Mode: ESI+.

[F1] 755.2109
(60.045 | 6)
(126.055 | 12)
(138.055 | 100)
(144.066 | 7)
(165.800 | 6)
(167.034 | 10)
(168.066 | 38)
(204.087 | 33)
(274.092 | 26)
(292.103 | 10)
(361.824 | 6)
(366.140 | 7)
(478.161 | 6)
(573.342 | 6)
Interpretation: Ranked ion formulas (unconfirmed): C27H39N4O21+ (score 0.11, explains 76%). Small ions: 168.066 C8H10NO3+, 144.066 C6H10NO3+, 138.055 C7H8NO2+, 126.055 C6H8NO2+, 60.045 C2H6NO+. RT 0.7 min.

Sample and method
Organism: Mus musculus
MS platform: Q Exactive
Preparation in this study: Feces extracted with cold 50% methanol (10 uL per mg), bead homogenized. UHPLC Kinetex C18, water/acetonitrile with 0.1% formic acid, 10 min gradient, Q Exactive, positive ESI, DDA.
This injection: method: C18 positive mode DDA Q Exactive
Study: Maternal Infant Mouse Antibiotics
Tags: antibiotics, milk
